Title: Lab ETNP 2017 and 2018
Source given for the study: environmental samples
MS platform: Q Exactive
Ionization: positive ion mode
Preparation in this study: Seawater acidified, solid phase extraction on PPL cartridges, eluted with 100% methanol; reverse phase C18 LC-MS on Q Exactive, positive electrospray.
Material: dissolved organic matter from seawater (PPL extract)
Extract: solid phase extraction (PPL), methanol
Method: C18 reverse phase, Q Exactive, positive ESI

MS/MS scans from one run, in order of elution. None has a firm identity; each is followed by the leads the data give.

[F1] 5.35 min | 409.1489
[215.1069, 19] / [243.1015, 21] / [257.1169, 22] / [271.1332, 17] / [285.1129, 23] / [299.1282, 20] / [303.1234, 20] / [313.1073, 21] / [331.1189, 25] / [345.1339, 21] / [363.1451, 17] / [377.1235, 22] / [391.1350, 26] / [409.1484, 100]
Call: Likely formula C20H24O9 ([M+H]+, ion C20H25O9+).
Fragment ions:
215.1069 C14H15O2+
243.1015 C15H15O3+
257.1169 C16H17O3+
271.1332 C17H19O3+
285.1129 C17H17O4+
299.1282 C18H19O4+
303.1234 C17H19O5+
313.1073 C18H17O5+
345.1339 C19H21O6+
377.1235 C19H21O8+
409.1484 C20H25O9+ (precursor)

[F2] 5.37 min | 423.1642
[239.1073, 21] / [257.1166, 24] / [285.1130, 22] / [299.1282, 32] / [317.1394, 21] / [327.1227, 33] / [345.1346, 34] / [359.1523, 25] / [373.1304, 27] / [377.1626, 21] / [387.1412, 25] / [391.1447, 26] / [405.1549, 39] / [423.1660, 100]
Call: Likely formula C21H26O9 ([M+H]+, ion C21H27O9+).
Fragment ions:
239.1073 C16H15O2+
257.1166 C16H17O3+
285.1130 C17H17O4+
299.1282 C18H19O4+
317.1394 C18H21O5+
327.1227 C19H19O5+
405.1549 C21H25O8+
423.1660 C21H27O9+ (precursor)

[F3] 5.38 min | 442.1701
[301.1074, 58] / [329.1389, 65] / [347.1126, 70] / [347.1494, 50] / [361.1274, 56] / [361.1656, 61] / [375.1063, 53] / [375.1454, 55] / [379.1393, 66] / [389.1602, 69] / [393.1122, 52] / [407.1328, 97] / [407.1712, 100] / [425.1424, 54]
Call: Likely formula C20H24O10 ([M+NH4]+, ion C20H28NO10+).
Fragment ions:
301.1074 C17H17O5+
329.1389 C19H21O5+
347.1126 C18H19O7+
347.1494 C19H23O6+
361.1274 C19H21O7+
375.1063 C19H19O8+
379.1393 C19H23O8+
407.1328 C20H23O9+

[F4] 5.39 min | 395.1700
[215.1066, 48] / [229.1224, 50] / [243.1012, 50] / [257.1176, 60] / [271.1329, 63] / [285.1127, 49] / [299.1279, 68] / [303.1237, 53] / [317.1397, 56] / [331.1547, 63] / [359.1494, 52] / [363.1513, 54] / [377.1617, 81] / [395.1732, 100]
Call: Likely formula C20H26O8 ([M+H]+, ion C20H27O8+).
Fragment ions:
215.1066 C14H15O2+
229.1224 C15H17O2+
243.1012 C15H15O3+
257.1176 C16H17O3+
271.1329 C17H19O3+
285.1127 C17H17O4+
299.1279 C18H19O4+
331.1547 C19H23O5+
359.1494 C20H23O6+
395.1732 C20H27O8+ (precursor)

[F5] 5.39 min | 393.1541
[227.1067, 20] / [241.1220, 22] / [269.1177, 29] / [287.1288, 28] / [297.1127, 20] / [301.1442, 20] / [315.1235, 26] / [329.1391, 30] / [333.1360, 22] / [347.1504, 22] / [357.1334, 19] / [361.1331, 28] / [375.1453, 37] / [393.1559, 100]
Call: Likely formula C20H24O8 ([M+H]+, ion C20H25O8+).
Fragment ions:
227.1067 C15H15O2+
241.1220 C16H17O2+
269.1177 C17H17O3+
297.1127 C18H17O4+
301.1442 C18H21O4+
315.1235 C18H19O5+
329.1391 C19H21O5+
357.1334 C20H21O6+
393.1559 C20H25O8+ (precursor)

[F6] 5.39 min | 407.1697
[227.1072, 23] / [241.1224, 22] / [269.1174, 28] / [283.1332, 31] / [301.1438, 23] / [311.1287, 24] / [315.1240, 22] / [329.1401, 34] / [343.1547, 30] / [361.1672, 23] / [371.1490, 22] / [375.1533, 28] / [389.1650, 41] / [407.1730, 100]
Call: Likely formula C21H26O8 ([M+H]+, ion C21H27O8+).
Fragment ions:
227.1072 C15H15O2+
241.1224 C16H17O2+
269.1174 C17H17O3+
283.1332 C18H19O3+
301.1438 C18H21O4+
311.1287 C19H19O4+
343.1547 C20H23O5+
371.1490 C21H23O6+
407.1730 C21H27O8+ (precursor)

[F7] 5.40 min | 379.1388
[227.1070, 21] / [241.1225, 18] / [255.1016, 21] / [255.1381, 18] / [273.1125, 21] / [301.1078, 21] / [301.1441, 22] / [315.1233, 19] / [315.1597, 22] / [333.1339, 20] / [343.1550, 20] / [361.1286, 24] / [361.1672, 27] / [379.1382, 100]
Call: Best ion formula, uncertain: C19H23O8+.
Fragment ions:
227.1070 C15H15O2+
241.1225 C16H17O2+
255.1016 C16H15O3+
255.1381 C17H19O2+
273.1125 C16H17O4+
301.1078 C17H17O5+
301.1441 C18H21O4+
315.1233 C18H19O5+
333.1339 C18H21O6+
361.1286 C19H21O7+
379.1382 C19H23O8+ (precursor)

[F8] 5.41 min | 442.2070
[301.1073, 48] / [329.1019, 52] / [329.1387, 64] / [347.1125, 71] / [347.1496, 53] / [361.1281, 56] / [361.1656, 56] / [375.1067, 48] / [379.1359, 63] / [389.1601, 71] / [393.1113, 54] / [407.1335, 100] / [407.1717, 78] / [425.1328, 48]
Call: Likely formula C21H28O9 ([M+NH4]+, ion C21H32NO9+).
Fragment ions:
329.1019 C18H17O6+
329.1387 C19H21O5+
347.1125 C18H19O7+
347.1496 C19H23O6+
361.1281 C19H21O7+
361.1656 C20H25O6+
389.1601 C21H25O7+

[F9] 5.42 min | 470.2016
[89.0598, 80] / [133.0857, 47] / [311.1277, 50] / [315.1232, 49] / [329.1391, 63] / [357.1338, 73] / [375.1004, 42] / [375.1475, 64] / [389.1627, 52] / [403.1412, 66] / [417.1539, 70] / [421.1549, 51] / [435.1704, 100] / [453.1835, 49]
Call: Ion formula C22H32NO10+; adduct and structure open.

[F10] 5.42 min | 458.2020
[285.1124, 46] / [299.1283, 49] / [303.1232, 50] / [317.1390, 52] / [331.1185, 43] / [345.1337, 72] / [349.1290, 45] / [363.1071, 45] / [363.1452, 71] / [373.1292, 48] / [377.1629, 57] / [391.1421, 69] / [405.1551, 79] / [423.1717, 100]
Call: Likely formula C21H28O10 ([M+NH4]+, ion C21H32NO10+).

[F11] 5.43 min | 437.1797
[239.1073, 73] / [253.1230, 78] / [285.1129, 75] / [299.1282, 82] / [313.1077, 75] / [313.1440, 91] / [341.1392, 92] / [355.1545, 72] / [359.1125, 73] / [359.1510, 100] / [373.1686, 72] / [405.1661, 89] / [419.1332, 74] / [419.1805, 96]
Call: Likely formula C22H28O9 ([M+H]+, ion C22H29O9+).
Fragment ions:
239.1073 C16H15O2+
253.1230 C17H17O2+
285.1129 C17H17O4+
299.1282 C18H19O4+
313.1440 C19H21O4+
341.1392 C20H21O5+
355.1545 C21H23O5+
359.1125 C19H19O7+

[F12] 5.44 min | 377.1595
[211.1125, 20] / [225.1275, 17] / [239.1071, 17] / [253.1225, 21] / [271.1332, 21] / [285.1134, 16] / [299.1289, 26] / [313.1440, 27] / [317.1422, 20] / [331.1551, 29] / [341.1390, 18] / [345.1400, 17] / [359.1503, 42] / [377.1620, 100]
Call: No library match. Candidate ion formulas, none certain: C17H27N2NaO4P+ (score 0.33, explains 91%). Mass differences fit H2O to 359.1503, 2 H2O to 341.1390, CH2O2 to 331.1551, CH2O2 + H2O to 313.1440.

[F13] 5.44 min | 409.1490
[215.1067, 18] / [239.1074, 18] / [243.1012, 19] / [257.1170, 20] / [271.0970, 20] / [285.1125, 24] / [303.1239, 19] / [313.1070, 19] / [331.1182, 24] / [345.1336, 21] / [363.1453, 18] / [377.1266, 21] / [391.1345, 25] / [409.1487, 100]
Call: Likely formula C20H24O9 ([M+H]+, ion C20H25O9+).
Fragment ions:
215.1067 C14H15O2+
239.1074 C16H15O2+
243.1012 C15H15O3+
257.1170 C16H17O3+
271.0970 C16H15O4+
285.1125 C17H17O4+
313.1070 C18H17O5+
331.1182 C18H19O6+
345.1336 C19H21O6+
409.1487 C20H25O9+ (precursor)

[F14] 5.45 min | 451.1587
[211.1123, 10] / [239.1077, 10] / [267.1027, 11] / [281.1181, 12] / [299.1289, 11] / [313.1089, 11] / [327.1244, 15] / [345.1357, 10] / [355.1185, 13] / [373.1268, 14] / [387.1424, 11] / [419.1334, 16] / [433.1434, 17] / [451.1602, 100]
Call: Reads as metal adduct ion.

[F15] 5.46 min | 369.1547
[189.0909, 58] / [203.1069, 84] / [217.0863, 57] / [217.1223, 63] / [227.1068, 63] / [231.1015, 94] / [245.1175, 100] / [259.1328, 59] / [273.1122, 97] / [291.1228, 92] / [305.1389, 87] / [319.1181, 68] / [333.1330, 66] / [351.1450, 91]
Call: Likely formula C18H24O8 ([M+H]+, ion C18H25O8+).
Fragment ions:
189.0909 C12H13O2+
203.1069 C13H15O2+
217.0863 C13H13O3+
217.1223 C14H17O2+
227.1068 C15H15O2+
231.1015 C14H15O3+
245.1175 C15H17O3+
259.1328 C16H19O3+
273.1122 C16H17O4+
291.1228 C16H19O5+
305.1389 C17H21O5+
319.1181 C17H19O6+
333.1330 C18H21O6+

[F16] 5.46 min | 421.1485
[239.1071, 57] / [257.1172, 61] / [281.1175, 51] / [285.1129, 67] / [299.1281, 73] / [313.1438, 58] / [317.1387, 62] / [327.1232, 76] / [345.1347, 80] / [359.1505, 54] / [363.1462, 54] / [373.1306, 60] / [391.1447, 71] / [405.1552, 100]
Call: Likely calcium adduct ion: CaC15H29N2O9+.

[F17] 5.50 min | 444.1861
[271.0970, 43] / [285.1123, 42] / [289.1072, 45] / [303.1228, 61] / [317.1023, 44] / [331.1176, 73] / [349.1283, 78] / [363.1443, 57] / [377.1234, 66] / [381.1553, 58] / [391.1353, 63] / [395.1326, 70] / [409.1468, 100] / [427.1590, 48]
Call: Likely formula C20H26O10 ([M+NH4]+, ion C20H30NO10+).
Fragment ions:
285.1123 C17H17O4+
303.1228 C17H19O5+
317.1023 C17H17O6+
331.1176 C18H19O6+
349.1283 C18H21O7+
363.1443 C19H23O7+
377.1234 C19H21O8+
381.1553 C19H25O8+
395.1326 C19H23O9+
427.1590 C20H27O10+

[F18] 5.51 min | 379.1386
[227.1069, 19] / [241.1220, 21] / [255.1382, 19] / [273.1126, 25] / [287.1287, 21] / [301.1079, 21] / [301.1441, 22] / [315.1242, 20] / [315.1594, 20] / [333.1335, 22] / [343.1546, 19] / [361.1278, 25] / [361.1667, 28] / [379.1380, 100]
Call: Best ion formula, uncertain: C19H23O8+.
Fragment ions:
227.1069 C15H15O2+
241.1220 C16H17O2+
255.1382 C17H19O2+
273.1126 C16H17O4+
287.1287 C17H19O4+
301.1079 C17H17O5+
301.1441 C18H21O4+
333.1335 C18H21O6+
361.1278 C19H21O7+
379.1380 C19H23O8+ (precursor)

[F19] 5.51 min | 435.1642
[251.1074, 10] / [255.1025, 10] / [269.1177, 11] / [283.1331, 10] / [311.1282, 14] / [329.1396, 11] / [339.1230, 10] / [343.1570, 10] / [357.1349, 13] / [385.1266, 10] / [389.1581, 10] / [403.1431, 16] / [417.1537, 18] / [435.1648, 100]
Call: Reads as metal adduct ion.

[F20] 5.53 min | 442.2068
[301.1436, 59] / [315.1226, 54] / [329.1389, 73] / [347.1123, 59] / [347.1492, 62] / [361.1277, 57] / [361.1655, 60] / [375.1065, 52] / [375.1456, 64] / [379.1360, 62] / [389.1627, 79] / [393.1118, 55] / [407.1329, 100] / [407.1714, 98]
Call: Likely formula C21H28O9 ([M+NH4]+, ion C21H32NO9+).

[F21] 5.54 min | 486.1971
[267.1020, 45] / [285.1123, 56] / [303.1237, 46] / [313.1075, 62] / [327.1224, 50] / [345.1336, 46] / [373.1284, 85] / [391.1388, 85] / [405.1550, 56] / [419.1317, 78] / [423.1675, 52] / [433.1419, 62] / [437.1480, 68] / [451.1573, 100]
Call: Likely formula C22H28O11 ([M+NH4]+, ion C22H32NO11+).

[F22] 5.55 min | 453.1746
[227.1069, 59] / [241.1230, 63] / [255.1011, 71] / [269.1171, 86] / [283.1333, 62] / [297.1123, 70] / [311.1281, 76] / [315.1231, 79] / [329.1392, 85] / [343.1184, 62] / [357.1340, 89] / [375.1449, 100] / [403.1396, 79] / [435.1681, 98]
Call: Likely formula C22H28O10 ([M+H]+, ion C22H29O10+).
Fragment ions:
227.1069 C15H15O2+
241.1230 C16H17O2+
255.1011 C16H15O3+
269.1171 C17H17O3+
283.1333 C18H19O3+
311.1281 C19H19O4+
315.1231 C18H19O5+
329.1392 C19H21O5+
343.1184 C19H19O6+
357.1340 C20H21O6+
375.1449 C20H23O7+
403.1396 C21H23O8+

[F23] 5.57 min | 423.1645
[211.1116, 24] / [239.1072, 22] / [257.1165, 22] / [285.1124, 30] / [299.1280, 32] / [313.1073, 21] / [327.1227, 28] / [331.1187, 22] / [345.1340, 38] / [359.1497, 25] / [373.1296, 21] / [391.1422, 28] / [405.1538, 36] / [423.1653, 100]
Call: Likely formula C21H26O9 ([M+H]+, ion C21H27O9+).
Fragment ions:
211.1116 C15H15O+
239.1072 C16H15O2+
257.1165 C16H17O3+
285.1124 C17H17O4+
299.1280 C18H19O4+
313.1073 C18H17O5+
327.1227 C19H19O5+
345.1340 C19H21O6+
359.1497 C20H23O6+
405.1538 C21H25O8+
423.1653 C21H27O9+ (precursor)

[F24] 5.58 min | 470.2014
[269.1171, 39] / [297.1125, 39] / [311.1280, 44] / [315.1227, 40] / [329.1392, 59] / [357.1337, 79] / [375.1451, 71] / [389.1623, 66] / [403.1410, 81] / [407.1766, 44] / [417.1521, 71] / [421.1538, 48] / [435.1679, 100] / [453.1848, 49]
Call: Likely formula C22H28O10 ([M+NH4]+, ion C22H32NO10+).

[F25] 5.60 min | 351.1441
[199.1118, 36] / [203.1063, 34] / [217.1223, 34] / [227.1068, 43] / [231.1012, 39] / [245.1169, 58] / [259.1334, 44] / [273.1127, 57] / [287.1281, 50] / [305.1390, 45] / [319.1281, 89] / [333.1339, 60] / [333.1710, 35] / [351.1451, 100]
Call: Likely formula C18H22O7 ([M+H]+, ion C18H23O7+).
Fragment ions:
199.1118 C14H15O+
203.1063 C13H15O2+
217.1223 C14H17O2+
227.1068 C15H15O2+
231.1012 C14H15O3+
245.1169 C15H17O3+
259.1334 C16H19O3+
273.1127 C16H17O4+
287.1281 C17H19O4+
305.1390 C17H21O5+
333.1339 C18H21O6+
351.1451 C18H23O7+ (precursor)

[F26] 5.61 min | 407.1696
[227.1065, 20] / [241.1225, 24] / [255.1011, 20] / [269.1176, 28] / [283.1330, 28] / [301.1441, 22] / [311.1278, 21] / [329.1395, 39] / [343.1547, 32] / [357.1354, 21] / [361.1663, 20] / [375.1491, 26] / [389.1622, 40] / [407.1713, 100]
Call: Likely formula C21H26O8 ([M+H]+, ion C21H27O8+).
Fragment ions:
227.1065 C15H15O2+
241.1225 C16H17O2+
255.1011 C16H15O3+
269.1176 C17H17O3+
283.1330 C18H19O3+
301.1441 C18H21O4+
311.1278 C19H19O4+
343.1547 C20H23O5+
407.1713 C21H27O8+ (precursor)

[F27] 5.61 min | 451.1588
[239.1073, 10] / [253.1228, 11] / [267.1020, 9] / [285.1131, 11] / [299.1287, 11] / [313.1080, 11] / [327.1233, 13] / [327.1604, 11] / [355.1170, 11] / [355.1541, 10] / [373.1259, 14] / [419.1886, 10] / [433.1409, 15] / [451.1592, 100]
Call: Best ion formula, uncertain: C22H27O10+. A better scan would help confirm this.
Fragment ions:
239.1073 C16H15O2+
253.1228 C17H17O2+
267.1020 C17H15O3+
285.1131 C17H17O4+
299.1287 C18H19O4+
313.1080 C18H17O5+
327.1233 C19H19O5+
355.1170 C20H19O6+
355.1541 C21H23O5+
451.1592 C22H27O10+ (precursor)

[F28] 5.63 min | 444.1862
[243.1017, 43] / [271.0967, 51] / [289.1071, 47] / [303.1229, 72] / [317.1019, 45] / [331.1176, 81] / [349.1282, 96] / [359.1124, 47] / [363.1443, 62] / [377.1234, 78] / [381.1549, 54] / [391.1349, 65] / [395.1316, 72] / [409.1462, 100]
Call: Likely formula C20H26O10 ([M+NH4]+, ion C20H30NO10+).
Fragment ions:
243.1017 C15H15O3+
303.1229 C17H19O5+
317.1019 C17H17O6+
331.1176 C18H19O6+
349.1282 C18H21O7+
359.1124 C19H19O7+
363.1443 C19H23O7+
377.1234 C19H21O8+
381.1549 C19H25O8+

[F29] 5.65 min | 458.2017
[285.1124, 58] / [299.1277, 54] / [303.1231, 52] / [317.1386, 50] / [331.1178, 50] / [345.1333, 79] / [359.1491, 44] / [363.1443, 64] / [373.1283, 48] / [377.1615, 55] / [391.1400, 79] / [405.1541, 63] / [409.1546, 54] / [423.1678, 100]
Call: Ion formula C21H32NO10+; adduct and structure open.
Fragment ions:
299.1277 C18H19O4+
317.1386 C18H21O5+
331.1178 C18H19O6+
345.1333 C19H21O6+
359.1491 C20H23O6+
363.1443 C19H23O7+
373.1283 C20H21O7+
391.1400 C20H23O8+
405.1541 C21H25O8+
